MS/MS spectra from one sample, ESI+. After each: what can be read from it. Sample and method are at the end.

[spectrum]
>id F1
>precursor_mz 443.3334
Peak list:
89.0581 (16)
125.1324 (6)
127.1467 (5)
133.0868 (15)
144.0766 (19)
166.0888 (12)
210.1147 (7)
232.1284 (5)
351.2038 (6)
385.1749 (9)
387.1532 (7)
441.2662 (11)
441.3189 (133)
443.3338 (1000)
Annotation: Best ion formula, uncertain: C23H48NaO6+. This ion alone may not settle the call. It comes off at 6.4 min.

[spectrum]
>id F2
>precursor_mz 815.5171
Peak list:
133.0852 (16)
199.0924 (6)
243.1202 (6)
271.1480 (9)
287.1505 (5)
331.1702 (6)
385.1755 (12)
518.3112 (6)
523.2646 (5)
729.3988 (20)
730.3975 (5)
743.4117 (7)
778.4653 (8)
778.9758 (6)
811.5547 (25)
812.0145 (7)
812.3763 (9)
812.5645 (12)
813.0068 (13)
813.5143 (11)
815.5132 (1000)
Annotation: Best ion formula, uncertain: C41H76NaO14+. This ion alone may not settle the call. It comes off at 6.3 min.

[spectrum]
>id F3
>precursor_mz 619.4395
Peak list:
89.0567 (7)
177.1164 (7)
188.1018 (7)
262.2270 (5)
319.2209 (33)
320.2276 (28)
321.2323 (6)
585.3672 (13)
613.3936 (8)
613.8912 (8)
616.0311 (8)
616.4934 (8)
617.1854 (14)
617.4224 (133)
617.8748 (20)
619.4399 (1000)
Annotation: Best ion formula, uncertain: C31H64NaO10+. This ion alone may not settle the call. It comes off at 6.4 min.

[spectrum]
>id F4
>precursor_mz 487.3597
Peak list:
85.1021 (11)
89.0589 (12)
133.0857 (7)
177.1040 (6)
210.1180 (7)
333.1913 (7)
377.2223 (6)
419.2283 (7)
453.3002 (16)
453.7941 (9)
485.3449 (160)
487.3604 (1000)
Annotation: Best ion formula, uncertain: C25H52NaO7+. This ion alone may not settle the call. It comes off at 6.4 min.

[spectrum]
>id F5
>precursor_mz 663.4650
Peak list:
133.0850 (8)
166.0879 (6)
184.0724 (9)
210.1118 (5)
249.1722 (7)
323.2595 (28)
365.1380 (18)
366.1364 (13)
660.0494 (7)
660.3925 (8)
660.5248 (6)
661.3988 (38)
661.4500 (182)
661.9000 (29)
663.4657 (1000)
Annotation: Best ion formula, uncertain: C33H68NaO11+. This ion alone may not settle the call. It comes off at 6.4 min.

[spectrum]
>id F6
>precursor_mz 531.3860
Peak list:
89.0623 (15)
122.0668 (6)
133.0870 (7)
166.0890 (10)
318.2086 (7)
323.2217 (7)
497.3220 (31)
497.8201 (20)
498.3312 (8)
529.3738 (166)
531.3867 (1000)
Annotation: Best ion formula, uncertain: C27H56NaO8+. This ion alone may not settle the call. It comes off at 6.4 min.

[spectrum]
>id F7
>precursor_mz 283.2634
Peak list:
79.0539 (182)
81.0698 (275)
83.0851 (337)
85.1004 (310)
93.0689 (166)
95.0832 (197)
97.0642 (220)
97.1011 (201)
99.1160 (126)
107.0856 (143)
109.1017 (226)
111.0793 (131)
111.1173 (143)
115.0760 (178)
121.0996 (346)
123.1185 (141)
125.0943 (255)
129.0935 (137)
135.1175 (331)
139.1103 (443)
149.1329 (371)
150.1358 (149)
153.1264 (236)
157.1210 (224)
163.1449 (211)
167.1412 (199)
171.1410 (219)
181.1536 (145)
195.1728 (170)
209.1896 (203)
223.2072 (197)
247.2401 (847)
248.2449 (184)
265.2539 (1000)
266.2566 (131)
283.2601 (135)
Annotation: The ion is C18H35O2+. A better scan would help confirm this. It comes off at 6.4 min.

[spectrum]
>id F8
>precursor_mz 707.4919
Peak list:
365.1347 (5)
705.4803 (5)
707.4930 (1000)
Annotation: Best ion formula, uncertain: C35H72NaO12+. This ion alone may not settle the call. It comes off at 6.5 min.

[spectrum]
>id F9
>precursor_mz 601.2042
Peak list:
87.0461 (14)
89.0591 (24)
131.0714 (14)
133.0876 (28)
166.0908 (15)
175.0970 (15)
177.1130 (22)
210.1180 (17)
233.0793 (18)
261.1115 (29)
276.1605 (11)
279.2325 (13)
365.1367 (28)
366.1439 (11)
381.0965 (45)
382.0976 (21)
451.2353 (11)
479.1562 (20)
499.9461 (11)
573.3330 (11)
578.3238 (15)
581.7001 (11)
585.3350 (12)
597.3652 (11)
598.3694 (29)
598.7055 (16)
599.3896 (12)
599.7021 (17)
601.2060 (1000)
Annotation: Best ion formula, uncertain: C32H34NaO10+. A better scan would help confirm this. It comes off at 6.3 min.

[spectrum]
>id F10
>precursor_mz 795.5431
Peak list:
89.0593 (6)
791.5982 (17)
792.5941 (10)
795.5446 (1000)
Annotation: Best ion formula, uncertain: C39H80NaO14+. This ion alone may not settle the call. It comes off at 6.5 min.

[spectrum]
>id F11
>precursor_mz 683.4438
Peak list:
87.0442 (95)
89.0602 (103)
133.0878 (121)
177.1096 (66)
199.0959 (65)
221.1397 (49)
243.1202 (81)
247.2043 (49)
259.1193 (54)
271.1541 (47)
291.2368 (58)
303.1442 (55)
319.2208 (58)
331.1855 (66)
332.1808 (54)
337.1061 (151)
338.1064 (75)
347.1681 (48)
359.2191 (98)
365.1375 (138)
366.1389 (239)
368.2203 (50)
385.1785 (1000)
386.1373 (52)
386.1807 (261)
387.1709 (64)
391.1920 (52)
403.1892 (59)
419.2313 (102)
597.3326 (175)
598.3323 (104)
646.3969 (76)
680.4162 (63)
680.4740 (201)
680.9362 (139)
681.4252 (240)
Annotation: Low-mass fragments fit 89.0602 C4H9O2+, 87.0442 C4H7O2+. It comes off at 6.3 min.

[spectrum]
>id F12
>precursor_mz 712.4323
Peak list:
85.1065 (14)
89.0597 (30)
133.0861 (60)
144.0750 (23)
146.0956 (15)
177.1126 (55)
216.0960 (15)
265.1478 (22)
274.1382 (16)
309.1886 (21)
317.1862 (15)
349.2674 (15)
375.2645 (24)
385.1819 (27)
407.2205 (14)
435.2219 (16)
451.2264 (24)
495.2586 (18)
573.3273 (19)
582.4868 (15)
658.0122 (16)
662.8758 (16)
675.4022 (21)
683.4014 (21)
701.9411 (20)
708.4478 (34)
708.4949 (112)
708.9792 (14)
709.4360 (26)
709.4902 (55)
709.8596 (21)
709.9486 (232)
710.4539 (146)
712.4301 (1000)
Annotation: Low-mass fragments fit 146.0956 C10H12N+, 133.0861 C6H13O3+, 89.0597 C4H9O2+. It comes off at 6.3 min.

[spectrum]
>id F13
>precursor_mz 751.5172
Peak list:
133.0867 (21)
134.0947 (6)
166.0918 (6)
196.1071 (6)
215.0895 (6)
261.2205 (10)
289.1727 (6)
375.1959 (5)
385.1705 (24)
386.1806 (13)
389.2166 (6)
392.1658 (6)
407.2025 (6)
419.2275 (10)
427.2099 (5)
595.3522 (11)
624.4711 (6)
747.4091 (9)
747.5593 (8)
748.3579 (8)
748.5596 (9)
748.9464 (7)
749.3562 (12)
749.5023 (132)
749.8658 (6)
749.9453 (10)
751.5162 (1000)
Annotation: Best ion formula, uncertain: C37H76NaO13+. This ion alone may not settle the call. It comes off at 6.3 min.

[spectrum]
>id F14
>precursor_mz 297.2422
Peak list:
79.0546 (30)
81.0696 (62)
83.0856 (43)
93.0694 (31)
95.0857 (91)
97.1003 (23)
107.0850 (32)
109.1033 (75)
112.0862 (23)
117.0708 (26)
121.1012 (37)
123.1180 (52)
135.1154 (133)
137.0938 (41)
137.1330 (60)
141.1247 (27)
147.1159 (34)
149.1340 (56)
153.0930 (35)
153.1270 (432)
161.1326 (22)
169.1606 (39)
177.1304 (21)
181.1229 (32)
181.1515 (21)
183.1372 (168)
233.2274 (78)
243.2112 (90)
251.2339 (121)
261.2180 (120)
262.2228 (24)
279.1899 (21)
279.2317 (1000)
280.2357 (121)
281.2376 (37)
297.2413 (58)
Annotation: Likely formula C18H32O3 ([M+H]+, ion C18H33O3+). It comes off at 6.3 min.
Peaks:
81.0696 = C6H9+
83.0856 = C6H11+
95.0857 = C7H11+
137.1330 = C10H17+
153.1270 = C10H17O+
183.1372 = C11H19O2+
233.2274 = C17H29+ loss of CH2O2 + H2O
243.2112 = C18H27+ loss of 3 H2O
279.2317 = C18H31O2+ loss of H2O
297.2413 = C18H33O3+ (precursor)

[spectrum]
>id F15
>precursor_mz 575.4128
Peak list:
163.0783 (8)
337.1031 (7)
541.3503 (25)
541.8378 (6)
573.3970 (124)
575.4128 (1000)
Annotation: The ion is C29H60NaO9+. This ion alone may not settle the call. It comes off at 6.4 min.

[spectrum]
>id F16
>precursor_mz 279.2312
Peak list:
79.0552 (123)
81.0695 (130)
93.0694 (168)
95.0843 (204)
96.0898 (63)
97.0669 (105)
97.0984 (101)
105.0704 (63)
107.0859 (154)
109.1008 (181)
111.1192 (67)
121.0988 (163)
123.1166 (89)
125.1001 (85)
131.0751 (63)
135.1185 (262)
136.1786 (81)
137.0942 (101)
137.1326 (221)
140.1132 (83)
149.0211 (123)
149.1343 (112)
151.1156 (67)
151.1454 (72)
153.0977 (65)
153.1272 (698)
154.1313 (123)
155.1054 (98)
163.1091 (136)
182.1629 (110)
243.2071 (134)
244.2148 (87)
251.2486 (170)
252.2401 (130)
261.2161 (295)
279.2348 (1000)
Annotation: Low-mass fragments fit 137.1326 C10H17+, 123.1166 C9H15+, 109.1008 C8H13+, 107.0859 C8H11+, 105.0704 C8H9+, 93.0694 C7H9+, 81.0695 C6H9+. It comes off at 6.3 min.

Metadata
Organism: Homo sapiens
Instrument: maXis
Run details: material: feces
Study: Danone fermentation study
